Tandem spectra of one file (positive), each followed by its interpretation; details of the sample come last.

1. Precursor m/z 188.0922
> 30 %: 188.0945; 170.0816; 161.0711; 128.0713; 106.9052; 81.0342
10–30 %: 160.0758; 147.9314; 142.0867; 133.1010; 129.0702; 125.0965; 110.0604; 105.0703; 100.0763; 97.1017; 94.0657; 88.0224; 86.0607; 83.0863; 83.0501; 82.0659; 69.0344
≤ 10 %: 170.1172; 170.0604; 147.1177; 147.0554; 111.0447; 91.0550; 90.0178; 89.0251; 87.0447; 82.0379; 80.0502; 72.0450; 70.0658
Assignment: Neutral losses: H2O to 170.0816, CH2O2 to 142.0867, C2H4O2 to 128.0713. Small ions: 170.0816 C8H12NO3+, 142.0867 C7H12NO2+, 128.0713 C6H10NO2+, 125.0965 C8H13O+, 111.0447 C6H7O2+, 110.0604 C6H8NO+, 100.0763 C5H10NO+, 94.0657 C6H8N+, 87.0447 C4H7O2+, 86.0607 C4H8NO+, 83.0863 C6H11+, 82.0659 C5H8N+, 81.0342 C5H5O+, 80.0502 C5H6N+, 72.0450 C3H6NO+, 70.0658 C4H8N+. Formula: undetermined. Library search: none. RT 1149 s.

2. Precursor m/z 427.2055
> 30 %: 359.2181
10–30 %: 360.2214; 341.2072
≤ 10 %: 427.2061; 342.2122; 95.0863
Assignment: Neutral losses: C3H2O3 to 341.2072. Formula candidates: C24H31N2O3S+ (score 0.38, explains 73%). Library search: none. RT 1305 s.

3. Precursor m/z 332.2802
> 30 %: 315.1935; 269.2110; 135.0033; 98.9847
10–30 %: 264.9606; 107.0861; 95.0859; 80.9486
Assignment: Small ions: 107.0861 C8H11+, 95.0859 C7H11+. Formula: undetermined. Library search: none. RT 1093 s.

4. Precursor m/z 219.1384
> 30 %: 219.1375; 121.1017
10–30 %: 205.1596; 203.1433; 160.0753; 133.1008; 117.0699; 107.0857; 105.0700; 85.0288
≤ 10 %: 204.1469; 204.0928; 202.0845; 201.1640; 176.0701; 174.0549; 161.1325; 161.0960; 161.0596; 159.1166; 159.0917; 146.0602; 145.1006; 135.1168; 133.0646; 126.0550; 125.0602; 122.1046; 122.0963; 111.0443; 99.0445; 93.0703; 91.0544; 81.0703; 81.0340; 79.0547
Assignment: Small ions: 125.0602 C7H9O2+, 121.1017 C9H13+, 111.0443 C6H7O2+, 107.0857 C8H11+, 105.0700 C8H9+, 99.0445 C5H7O2+, 93.0703 C7H9+, 91.0544 C7H7+, 85.0288 C4H5O2+, 81.0703 C6H9+, 81.0340 C5H5O+. Formula: undetermined. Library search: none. RT 1135 s.

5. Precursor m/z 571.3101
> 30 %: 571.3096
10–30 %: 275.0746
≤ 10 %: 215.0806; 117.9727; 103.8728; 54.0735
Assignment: Ion formula probably C27H48NaO11+. RT 1083 s.
Peaks: 571.3096: C27H48NaO11+ (precursor); 275.0746: C9H16NaO8+

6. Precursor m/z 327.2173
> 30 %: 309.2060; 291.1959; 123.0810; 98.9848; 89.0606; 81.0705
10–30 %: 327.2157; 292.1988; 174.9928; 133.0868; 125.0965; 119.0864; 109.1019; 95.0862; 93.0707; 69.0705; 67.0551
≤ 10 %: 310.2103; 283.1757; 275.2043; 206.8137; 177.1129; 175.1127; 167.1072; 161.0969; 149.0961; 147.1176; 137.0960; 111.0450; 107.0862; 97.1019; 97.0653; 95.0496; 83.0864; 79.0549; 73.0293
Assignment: Ion formula C18H31O5+; adduct and structure open. RT 1114 s.

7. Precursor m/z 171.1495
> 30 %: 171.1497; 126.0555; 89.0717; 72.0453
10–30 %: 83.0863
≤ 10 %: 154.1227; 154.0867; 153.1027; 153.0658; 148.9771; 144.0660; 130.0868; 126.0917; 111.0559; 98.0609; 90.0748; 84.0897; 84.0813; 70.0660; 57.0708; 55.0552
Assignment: Tentatively 3-Cyclohexyl-1,1-dimethylurea, CN(C)C(=O)NC1CCCCC1 or a related isomer (C9H18N2O, [M+H]+). RT 1057 s.
Structure candidates for C9H18N2O [M+H]+, most likely first: 3-Cyclohexyl-1,1-dimethylurea, CN(C)C(=O)NC1CCCCC1, p=0.25; something else, p=0.75
Peaks: 171.1497: C9H19N2O+ (precursor); 126.0917: C7H12NO+ (loss of C2H7N); 98.0609: C5H8NO+ (loss of C4H11N); 89.0717: C3H9N2O+ (loss of C6H10); 83.0863: C6H11+ (loss of C3H8N2O); 72.0453: C3H6NO+ (loss of C6H13N); 57.0708: C4H9+; 55.0552: C4H7+

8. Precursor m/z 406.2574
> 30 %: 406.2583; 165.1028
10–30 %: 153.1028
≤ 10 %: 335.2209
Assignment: Ion formula C21H37NNaO5+; adduct and structure open. Another ion of the same compound would help confirm this. Some main peaks are unassigned, so the spectrum may be mixed. RT 1061 s.

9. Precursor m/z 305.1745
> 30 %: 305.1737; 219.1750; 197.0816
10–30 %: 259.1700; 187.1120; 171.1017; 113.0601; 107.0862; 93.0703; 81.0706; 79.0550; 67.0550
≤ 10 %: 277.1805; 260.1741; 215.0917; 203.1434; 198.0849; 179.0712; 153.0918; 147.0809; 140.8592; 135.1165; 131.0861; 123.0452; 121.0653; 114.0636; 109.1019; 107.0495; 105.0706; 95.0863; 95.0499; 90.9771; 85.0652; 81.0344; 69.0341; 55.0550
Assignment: Neutral losses: CH2O2 to 259.1700, C3H2O3 to 219.1750. Formula candidates: C18H25O4+ (score 0.64, explains 80%). If C18H25O4+: assigned ions: 277.1805 C17H25O3+, 259.1700 C17H23O2+, 219.1750 C15H23O+, 203.1434 C14H19O+, 197.0816 C10H13O4+, 187.1120 C13H15O+, 179.0712 C10H11O3+, 171.1017 C9H15O3+, 153.0918 C9H13O2+, 147.0809 C10H11O+, 131.0861 C10H11+, 123.0452 C7H7O2+, 121.0653 C8H9O+, 113.0601 C6H9O2+, 109.1019 C8H13+, 107.0862 C8H11+, 107.0495 C7H7O+, 105.0706 C8H9+, 95.0863 C7H11+, 95.0499 C6H7O+, 93.0703 C7H9+, 85.0652 C5H9O+, 81.0706 C6H9+, 81.0344 C5H5O+, 79.0550 C6H7+, 69.0341 C4H5O+, 67.0550 C5H7+, 55.0550 C4H7+. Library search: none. RT 1115 s.

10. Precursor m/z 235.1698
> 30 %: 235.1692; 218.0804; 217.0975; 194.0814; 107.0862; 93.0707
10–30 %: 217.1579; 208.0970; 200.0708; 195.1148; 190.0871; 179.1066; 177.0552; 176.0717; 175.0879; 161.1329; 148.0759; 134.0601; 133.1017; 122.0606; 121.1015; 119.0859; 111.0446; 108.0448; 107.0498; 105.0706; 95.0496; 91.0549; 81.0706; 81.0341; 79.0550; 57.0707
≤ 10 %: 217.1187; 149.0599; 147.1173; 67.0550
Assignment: Ion formula C15H23O2+; adduct and structure open. RT 1089 s.
Peaks: 235.1692: C15H23O2+ (precursor); 161.1329: C12H17+ (loss of C3H6O2); 149.0599: C9H9O2+ (loss of C6H14); 147.1173: C11H15+ (loss of C4H8O2); 133.1017: C10H13+; 121.1015: C9H13+; 119.0859: C9H11+; 111.0446: C6H7O2+; 107.0862: C8H11+; 107.0498: C7H7O+; 105.0706: C8H9+; 95.0496: C6H7O+; 93.0707: C7H9+; 91.0549: C7H7+; 81.0706: C6H9+; 81.0341: C5H5O+; 79.0550: C6H7+; 67.0550: C5H7+; 57.0707: C4H9+

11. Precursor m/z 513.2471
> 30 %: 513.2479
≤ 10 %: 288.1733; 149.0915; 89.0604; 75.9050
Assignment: Ion formula probably C27H38NaO8+. RT 1175 s.
Peaks: 513.2479: C27H38NaO8+ (precursor); 288.1733: C18H24O3+•

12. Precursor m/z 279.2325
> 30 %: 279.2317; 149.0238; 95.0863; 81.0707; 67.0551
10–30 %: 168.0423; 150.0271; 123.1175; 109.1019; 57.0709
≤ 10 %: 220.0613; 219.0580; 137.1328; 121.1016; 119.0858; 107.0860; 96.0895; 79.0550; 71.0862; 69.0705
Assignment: Ion formula C18H31O2+; adduct and structure open. Likely class: Fatty Acyls. RT 1172 s.
Peaks: 279.2317: C18H31O2+ (precursor); 123.1175: C9H15+; 119.0858: C9H11+; 109.1019: C8H13+; 107.0860: C8H11+; 95.0863: C7H11+; 81.0707: C6H9+; 79.0550: C6H7+; 69.0705: C5H9+; 67.0551: C5H7+; 57.0709: C4H9+

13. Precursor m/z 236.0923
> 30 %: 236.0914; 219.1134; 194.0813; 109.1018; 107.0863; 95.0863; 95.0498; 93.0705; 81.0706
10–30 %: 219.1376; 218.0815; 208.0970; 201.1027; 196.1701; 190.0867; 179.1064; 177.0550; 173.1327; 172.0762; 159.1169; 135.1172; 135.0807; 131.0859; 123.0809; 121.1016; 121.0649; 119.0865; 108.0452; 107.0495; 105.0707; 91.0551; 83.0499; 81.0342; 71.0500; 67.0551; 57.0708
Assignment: Neutral losses: H2O to 218.0815, CO to 208.0970, C2H2O to 194.0813, CH2O2 to 190.0867. Formula candidates: C12H14NO4+ (score 0.93, explains 59%). Top candidate: [M+H]+ of C12H13NO4. If C12H14NO4+: main product ions: 218.0815 C12H12NO3+, 208.0970 C11H14NO3+, 194.0813 C10H12NO3+, 190.0867 C11H12NO2+, 177.0550 C10H9O3+, 172.0762 C11H10NO+, 135.0807 C9H11O+, 131.0859 C10H11+, 123.0809 C8H11O+, 121.1016 C9H13+, 121.0649 C8H9O+, 119.0865 C9H11+, 108.0452 C6H6NO+, 107.0863 C8H11+, 107.0495 C7H7O+, 105.0707 C8H9+, 95.0863 C7H11+, 95.0498 C6H7O+, 93.0705 C7H9+, 91.0551 C7H7+, 83.0499 C5H7O+, 81.0706 C6H9+, 81.0342 C5H5O+, 71.0500 C4H7O+, 67.0551 C5H7+, 57.0708 C4H9+. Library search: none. RT 1059 s.

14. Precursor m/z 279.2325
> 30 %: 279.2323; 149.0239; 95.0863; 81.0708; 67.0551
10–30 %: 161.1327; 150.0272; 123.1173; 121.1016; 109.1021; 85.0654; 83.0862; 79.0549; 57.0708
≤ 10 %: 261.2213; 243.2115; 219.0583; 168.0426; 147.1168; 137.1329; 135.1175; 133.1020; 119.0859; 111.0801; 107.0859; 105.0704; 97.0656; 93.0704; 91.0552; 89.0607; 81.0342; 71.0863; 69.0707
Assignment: Ion formula C18H31O2+; adduct and structure open. RT 1265 s.
Peaks: 279.2323: C18H31O2+ (precursor); 243.2115: C18H27+ (loss of 2 H2O); 161.1327: C12H17+; 147.1168: C11H15+; 137.1329: C10H17+; 135.1175: C10H15+; 123.1173: C9H15+; 121.1016: C9H13+; 109.1021: C8H13+; 107.0859: C8H11+; 105.0704: C8H9+; 95.0863: C7H11+; 93.0704: C7H9+; 85.0654: C5H9O+; 83.0862: C6H11+; 81.0708: C6H9+; 79.0549: C6H7+; 71.0863: C5H11+; 69.0707: C5H9+; 67.0551: C5H7+; 57.0708: C4H9+

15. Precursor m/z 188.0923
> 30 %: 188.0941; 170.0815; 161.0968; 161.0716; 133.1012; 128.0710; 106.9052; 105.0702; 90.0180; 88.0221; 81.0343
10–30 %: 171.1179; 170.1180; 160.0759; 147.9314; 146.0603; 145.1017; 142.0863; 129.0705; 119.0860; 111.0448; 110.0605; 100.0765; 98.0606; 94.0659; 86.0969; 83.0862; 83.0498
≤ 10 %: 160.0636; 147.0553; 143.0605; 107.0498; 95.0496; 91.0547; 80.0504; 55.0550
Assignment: Ion formula C8H14NO4+; adduct and structure open. RT 1099 s.

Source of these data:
Species: Cyrtopodium glutiniferum
Acquired on: Q Exactive Plus
Preparation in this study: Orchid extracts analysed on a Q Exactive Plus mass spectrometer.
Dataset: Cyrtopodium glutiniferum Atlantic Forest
